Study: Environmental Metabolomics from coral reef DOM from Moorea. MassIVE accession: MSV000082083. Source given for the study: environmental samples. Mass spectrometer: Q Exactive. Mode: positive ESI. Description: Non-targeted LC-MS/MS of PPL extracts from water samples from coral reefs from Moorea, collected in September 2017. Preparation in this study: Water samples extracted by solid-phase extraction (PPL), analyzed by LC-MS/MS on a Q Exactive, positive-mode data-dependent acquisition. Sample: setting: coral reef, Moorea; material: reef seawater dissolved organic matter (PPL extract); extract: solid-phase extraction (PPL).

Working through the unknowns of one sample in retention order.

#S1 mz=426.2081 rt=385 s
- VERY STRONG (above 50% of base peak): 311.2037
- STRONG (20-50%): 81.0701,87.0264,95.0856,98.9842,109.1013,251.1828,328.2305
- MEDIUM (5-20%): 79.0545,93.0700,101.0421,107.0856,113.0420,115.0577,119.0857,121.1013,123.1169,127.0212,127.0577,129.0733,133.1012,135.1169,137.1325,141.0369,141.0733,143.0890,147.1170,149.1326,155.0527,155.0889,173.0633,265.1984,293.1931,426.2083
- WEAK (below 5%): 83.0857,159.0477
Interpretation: Neutral losses: H3PO4 to 328.2305. Small ions: 149.1326 C11H17+, 147.1170 C11H15+, 137.1325 C10H17+, 135.1169 C10H15+, 133.1012 C10H13+, 123.1169 C9H15+, 121.1013 C9H13+, 119.0857 C9H11+, 109.1013 C8H13+, 107.0856 C8H11+, 95.0856 C7H11+, 93.0700 C7H9+, 81.0701 C6H9+, 79.0545 C6H7+.

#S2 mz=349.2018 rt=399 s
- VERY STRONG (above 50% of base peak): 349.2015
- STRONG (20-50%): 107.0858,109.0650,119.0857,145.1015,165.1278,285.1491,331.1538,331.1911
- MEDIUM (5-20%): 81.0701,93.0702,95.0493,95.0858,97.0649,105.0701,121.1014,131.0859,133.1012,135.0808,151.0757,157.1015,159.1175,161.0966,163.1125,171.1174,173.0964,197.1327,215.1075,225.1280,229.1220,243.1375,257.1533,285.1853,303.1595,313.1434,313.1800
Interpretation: Likely formula C20H28O5 ([M+H]+, ion C20H29O5+). Confidence 0.86.
Fragment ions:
- 81.0701 C6H9+
- 93.0702 C7H9+
- 95.0493 C6H7O+
- 95.0858 C7H11+
- 97.0649 C6H9O+
- 105.0701 C8H9+
- 107.0858 C8H11+
- 109.0650 C7H9O+
- 119.0857 C9H11+
- 121.1014 C9H13+
- 131.0859 C10H11+
- 133.1012 C10H13+
- 135.0808 C9H11O+
- 145.1015 C11H13+
- 151.0757 C9H11O2+
- 157.1015 C12H13+
- 159.1175 C12H15+
- 161.0966 C11H13O+
- 163.1125 C11H15O+
- 165.1278 C11H17O+
- 171.1174 C13H15+
- 173.0964 C12H13O+
- 197.1327 C15H17+
- 215.1075 C14H15O2+
- 229.1220 C15H17O2+
- 243.1375 C16H19O2+
- 257.1533 C17H21O2+ (loss of C3H8O3)
- 285.1491 C18H21O3+ (loss of C2H8O2)
- 285.1853 C19H25O2+ (loss of CH2O2 + H2O)
- 303.1595 C18H23O4+ (loss of C2H6O)
- 313.1800 C20H25O3+ (loss of 2 H2O)
- 331.1911 C20H27O4+ (loss of H2O)
- 349.2015 C20H29O5+ (precursor)

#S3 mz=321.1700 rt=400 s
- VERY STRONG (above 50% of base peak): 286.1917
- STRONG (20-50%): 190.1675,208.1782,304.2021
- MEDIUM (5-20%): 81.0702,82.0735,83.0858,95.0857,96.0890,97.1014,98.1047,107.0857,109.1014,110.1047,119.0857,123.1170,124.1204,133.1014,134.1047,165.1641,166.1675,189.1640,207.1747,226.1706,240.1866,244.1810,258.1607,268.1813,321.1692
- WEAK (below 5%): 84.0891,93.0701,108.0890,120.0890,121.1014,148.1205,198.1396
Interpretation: Ion formula C18H25O5+; adduct and structure open. A better scan would help confirm this. Much of the strong signal is not assigned to this ion.

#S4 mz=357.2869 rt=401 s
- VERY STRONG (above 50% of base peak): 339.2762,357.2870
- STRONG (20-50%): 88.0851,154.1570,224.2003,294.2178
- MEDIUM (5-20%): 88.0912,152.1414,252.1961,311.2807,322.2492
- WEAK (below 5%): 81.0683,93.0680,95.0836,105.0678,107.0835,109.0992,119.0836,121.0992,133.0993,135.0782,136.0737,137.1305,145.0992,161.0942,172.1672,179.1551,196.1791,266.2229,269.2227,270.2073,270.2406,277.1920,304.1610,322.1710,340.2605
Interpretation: Best ion formula, uncertain: C18H37N4O3+. Confidence 0.63.
Fragment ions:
- 224.2003 C14H26NO+
- 252.1961 C15H26NO2+
- 266.2229 C15H28N3O+ (loss of C3H9NO2)
- 294.2178 C16H28N3O2+ (loss of C2H9NO)
- 311.2807 C17H35N4O+ (loss of CH2O2)
- 322.2492 C18H32N3O2+ (loss of H2O + NH3)
- 339.2762 C18H35N4O2+ (loss of H2O)
- 357.2870 C18H37N4O3+ (precursor)

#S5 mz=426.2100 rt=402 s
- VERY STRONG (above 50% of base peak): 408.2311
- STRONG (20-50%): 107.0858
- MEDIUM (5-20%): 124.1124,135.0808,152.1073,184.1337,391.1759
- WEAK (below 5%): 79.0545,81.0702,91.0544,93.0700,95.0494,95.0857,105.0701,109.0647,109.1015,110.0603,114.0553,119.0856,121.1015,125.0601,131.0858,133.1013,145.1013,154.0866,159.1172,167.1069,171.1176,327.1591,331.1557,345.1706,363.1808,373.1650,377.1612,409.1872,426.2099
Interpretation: Small ions: 152.1073 C9H14NO+, 135.0808 C9H11O+, 124.1124 C8H14N+, 107.0858 C8H11+.

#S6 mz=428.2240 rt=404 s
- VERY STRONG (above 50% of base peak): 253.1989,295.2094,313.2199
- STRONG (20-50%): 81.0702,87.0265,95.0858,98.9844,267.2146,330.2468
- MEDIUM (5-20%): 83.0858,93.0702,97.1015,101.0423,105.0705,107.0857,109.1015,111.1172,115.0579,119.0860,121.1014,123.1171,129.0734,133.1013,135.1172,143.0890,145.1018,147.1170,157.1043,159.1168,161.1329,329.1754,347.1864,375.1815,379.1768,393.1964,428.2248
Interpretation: Neutral losses: H3PO4 to 330.2468. Small ions: 161.1329 C12H17+, 159.1168 C12H15+, 147.1170 C11H15+, 145.1018 C11H13+, 135.1172 C10H15+, 133.1013 C10H13+, 123.1171 C9H15+, 121.1014 C9H13+, 119.0860 C9H11+, 111.1172 C8H15+, 109.1015 C8H13+, 107.0857 C8H11+, 105.0705 C8H9+, 97.1015 C7H13+, 95.0858 C7H11+, 93.0702 C7H9+, 83.0858 C6H11+, 81.0702 C6H9+.

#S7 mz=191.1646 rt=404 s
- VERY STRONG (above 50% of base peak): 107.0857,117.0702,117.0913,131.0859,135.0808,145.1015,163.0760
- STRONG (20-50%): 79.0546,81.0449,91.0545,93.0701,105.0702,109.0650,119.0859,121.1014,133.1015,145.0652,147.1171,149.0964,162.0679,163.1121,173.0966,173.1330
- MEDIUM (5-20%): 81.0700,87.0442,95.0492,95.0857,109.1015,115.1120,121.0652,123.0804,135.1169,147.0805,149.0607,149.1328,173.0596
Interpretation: Likely formula C10H22O3 ([M+H]+, ion C10H23O3+). Much of the strong signal is not assigned to this ion.

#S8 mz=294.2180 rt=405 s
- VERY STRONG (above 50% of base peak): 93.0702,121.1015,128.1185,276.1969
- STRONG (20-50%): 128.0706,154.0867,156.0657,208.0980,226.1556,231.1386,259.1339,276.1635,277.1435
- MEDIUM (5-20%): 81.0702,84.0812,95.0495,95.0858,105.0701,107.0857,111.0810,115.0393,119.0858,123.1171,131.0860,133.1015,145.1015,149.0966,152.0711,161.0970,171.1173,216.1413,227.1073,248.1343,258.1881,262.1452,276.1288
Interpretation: Neutral losses: C5H8 to 226.1556. Small ions: 171.1173 C13H15+, 154.0867 C8H12NO2+, 152.0711 C8H10NO2+, 149.0966 C10H13O+, 145.1015 C11H13+, 133.1015 C10H13+, 131.0860 C10H11+, 128.1185 C6H14N3+, 128.0706 C6H10NO2+, 123.1171 C9H15+, 121.1015 C9H13+, 119.0858 C9H11+, 111.0810 C7H11O+, 107.0857 C8H11+, 105.0701 C8H9+, 95.0858 C7H11+, 95.0495 C6H7O+, 93.0702 C7H9+, 84.0812 C5H10N+, 81.0702 C6H9+.

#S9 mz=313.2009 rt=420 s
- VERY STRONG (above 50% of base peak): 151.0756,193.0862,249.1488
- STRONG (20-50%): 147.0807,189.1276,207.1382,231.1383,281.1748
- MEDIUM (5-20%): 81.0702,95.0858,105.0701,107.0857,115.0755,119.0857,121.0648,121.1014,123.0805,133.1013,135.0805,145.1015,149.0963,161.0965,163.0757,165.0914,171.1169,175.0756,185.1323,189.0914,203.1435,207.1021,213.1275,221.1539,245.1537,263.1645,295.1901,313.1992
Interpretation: Likely formula C17H28O5 ([M+H]+, ion C17H29O5+). Confidence 0.83.
Fragment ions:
- 81.0702 C6H9+
- 95.0858 C7H11+
- 105.0701 C8H9+
- 107.0857 C8H11+
- 115.0755 C6H11O2+
- 119.0857 C9H11+
- 121.0648 C8H9O+
- 121.1014 C9H13+
- 123.0805 C8H11O+
- 133.1013 C10H13+
- 135.0805 C9H11O+
- 145.1015 C11H13+
- 147.0807 C10H11O+
- 149.0963 C10H13O+
- 151.0756 C9H11O2+
- 161.0965 C11H13O+
- 163.0757 C10H11O2+
- 165.0914 C10H13O2+
- 171.1169 C13H15+
- 185.1323 C14H17+
- 203.1435 C14H19O+
- 207.1382 C13H19O2+
- 213.1275 C15H17O+
- 221.1539 C14H21O2+ (loss of C3H8O3)
- 231.1383 C15H19O2+ (loss of C2H10O3)
- 245.1537 C16H21O2+ (loss of CH8O3)
- 249.1488 C15H21O3+ (loss of C2H8O2)
- 263.1645 C16H23O3+ (loss of CH6O2)
- 281.1748 C16H25O4+ (loss of CH4O)
- 295.1901 C17H27O4+ (loss of H2O)
- 313.1992 C17H29O5+ (precursor)
Possible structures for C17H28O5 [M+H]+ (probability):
- Arteether, CCOC1OC2OC3(C)CCC4C(C)CCC(C1C)C24OO3, p=0.11
- methyl 9-(2-methoxy-3,4-dimethyl-5-oxofuran-2-yl)nonanoate, COC(=O)CCCCCCCCC1(OC)OC(=O)C(C)=C1C, p=0.10
- not listed, p=0.79

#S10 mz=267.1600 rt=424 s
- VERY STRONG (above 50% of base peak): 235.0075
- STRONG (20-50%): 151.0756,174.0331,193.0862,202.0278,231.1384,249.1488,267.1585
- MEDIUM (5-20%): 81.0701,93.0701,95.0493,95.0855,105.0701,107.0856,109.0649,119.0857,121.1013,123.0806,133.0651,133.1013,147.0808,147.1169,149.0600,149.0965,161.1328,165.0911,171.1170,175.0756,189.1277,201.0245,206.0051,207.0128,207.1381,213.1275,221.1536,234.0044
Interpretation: Ion formula C15H23O4+; adduct and structure open.

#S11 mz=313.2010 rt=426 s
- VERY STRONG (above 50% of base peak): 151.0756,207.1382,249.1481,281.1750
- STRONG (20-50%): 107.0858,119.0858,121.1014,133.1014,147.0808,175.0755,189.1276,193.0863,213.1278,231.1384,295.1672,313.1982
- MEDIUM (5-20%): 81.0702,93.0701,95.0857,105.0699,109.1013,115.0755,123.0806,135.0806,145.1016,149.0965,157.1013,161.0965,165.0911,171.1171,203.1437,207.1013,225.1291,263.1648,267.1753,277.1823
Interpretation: Likely formula C17H28O5 ([M+H]+, ion C17H29O5+). Confidence 0.81.
Fragment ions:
- 81.0702 C6H9+
- 93.0701 C7H9+
- 95.0857 C7H11+
- 105.0699 C8H9+
- 107.0858 C8H11+
- 109.1013 C8H13+
- 115.0755 C6H11O2+
- 119.0858 C9H11+
- 121.1014 C9H13+
- 123.0806 C8H11O+
- 133.1014 C10H13+
- 135.0806 C9H11O+
- 145.1016 C11H13+
- 147.0808 C10H11O+
- 149.0965 C10H13O+
- 151.0756 C9H11O2+
- 157.1013 C12H13+
- 161.0965 C11H13O+
- 165.0911 C10H13O2+
- 171.1171 C13H15+
- 203.1437 C14H19O+
- 207.1382 C13H19O2+
- 213.1278 C15H17O+
- 231.1384 C15H19O2+ (loss of C2H10O3)
- 249.1481 C15H21O3+ (loss of C2H8O2)
- 263.1648 C16H23O3+ (loss of CH6O2)
- 281.1750 C16H25O4+ (loss of CH4O)
- 313.1982 C17H29O5+ (precursor)
Possible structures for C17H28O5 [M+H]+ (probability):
- Arteether, CCOC1OC2OC3(C)CCC4C(C)CCC(C1C)C24OO3, p=0.11
- methyl 9-(2-methoxy-3,4-dimethyl-5-oxofuran-2-yl)nonanoate, COC(=O)CCCCCCCCC1(OC)OC(=O)C(C)=C1C, p=0.10
- not listed, p=0.79

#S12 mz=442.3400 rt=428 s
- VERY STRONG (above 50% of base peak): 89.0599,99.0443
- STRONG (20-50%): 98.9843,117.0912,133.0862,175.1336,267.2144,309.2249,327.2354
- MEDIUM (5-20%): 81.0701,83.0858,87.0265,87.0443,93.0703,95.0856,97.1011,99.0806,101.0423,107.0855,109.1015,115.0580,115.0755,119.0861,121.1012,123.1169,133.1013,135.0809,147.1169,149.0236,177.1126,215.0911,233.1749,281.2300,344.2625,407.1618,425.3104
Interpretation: [M+NH4]+ of C21H44O8; a weak lead is PPG (7), CC(O)COC(C)COC(C)COC(C)COC(C)COC(C)COC(C)CO or something close to it. Confidence 0.51.
Fragment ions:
- 81.0701 C6H9+
- 83.0858 C6H11+
- 87.0443 C4H7O2+
- 89.0599 C4H9O2+
- 93.0703 C7H9+
- 95.0856 C7H11+
- 97.1011 C7H13+
- 99.0443 C5H7O2+
- 99.0806 C6H11O+
- 107.0855 C8H11+
- 109.1015 C8H13+
- 115.0755 C6H11O2+
- 117.0912 C6H13O2+
- 119.0861 C9H11+
- 121.1012 C9H13+
- 123.1169 C9H15+
- 133.0862 C6H13O3+
- 133.1013 C10H13+
- 135.0809 C9H11O+
- 147.1169 C11H15+
- 175.1336 C9H19O3+
- 177.1126 C8H17O4+
- 215.0911 C10H15O5+
- 233.1749 C12H25O4+
- 425.3104 C21H45O8+ (loss of NH3)

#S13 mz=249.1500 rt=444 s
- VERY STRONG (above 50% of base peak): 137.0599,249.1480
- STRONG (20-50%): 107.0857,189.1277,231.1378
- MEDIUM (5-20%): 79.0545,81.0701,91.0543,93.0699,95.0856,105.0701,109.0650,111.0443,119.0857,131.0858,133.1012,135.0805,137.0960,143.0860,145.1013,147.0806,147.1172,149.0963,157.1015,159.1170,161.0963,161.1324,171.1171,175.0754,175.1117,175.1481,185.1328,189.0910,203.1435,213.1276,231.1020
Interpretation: Likely formula C15H20O3 ([M+H]+, ion C15H21O3+). Confidence 0.79.
Fragment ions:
- 79.0545 C6H7+
- 81.0701 C6H9+
- 91.0543 C7H7+
- 93.0699 C7H9+
- 95.0856 C7H11+
- 105.0701 C8H9+
- 107.0857 C8H11+
- 109.0650 C7H9O+
- 111.0443 C6H7O2+
- 119.0857 C9H11+
- 131.0858 C10H11+
- 133.1012 C10H13+
- 135.0805 C9H11O+
- 137.0599 C8H9O2+
- 137.0960 C9H13O+
- 143.0860 C11H11+
- 145.1013 C11H13+
- 147.0806 C10H11O+
- 147.1172 C11H15+
- 149.0963 C10H13O+
- 157.1015 C12H13+ (loss of C3H8O3)
- 159.1170 C12H15+ (loss of C3H6O3)
- 161.0963 C11H13O+ (loss of C4H8O2)
- 161.1324 C12H17+ (loss of C3H4O3)
- 171.1171 C13H15+ (loss of C2H6O3)
- 175.0754 C11H11O2+ (loss of C4H10O)
- 175.1117 C12H15O+ (loss of C3H6O2)
- 175.1481 C13H19+ (loss of C2H2O3)
- 185.1328 C14H17+ (loss of CH2O2 + H2O)
- 189.0910 C12H13O2+ (loss of C3H8O)
- 189.1277 C13H17O+ (loss of C2H4O2)
- 203.1435 C14H19O+ (loss of CH2O2)
- 213.1276 C15H17O+ (loss of 2 H2O)
- 231.1378 C15H19O2+ (loss of H2O)
- 249.1480 C15H21O3+ (precursor)

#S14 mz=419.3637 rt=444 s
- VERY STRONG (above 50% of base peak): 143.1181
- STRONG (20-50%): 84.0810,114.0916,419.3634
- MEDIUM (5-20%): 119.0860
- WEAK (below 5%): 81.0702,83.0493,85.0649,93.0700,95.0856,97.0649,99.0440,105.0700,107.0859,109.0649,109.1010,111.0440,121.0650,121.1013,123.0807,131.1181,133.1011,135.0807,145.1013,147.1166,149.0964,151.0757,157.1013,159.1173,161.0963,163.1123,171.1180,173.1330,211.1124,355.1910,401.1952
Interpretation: Best ion formula, uncertain: C26H47N2O2+. Confidence 0.64.
Fragment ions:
- 81.0702 C6H9+
- 84.0810 C5H10N+
- 95.0856 C7H11+
- 107.0859 C8H11+
- 109.0649 C7H9O+
- 114.0916 C6H12NO+
- 119.0860 C9H11+
- 131.1181 C6H15N2O+
- 143.1181 C7H15N2O+
- 419.3634 C26H47N2O2+ (precursor)

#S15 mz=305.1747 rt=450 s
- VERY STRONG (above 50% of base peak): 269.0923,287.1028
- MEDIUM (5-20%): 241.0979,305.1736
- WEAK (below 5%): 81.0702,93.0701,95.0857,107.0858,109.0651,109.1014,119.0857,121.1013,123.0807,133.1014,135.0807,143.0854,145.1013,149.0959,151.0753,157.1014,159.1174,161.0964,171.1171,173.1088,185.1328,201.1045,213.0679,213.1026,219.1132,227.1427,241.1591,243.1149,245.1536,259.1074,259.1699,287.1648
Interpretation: Best ion formula, uncertain: C18H25O4+. A better scan would help confirm this. Much of the strong signal is not assigned to this ion.
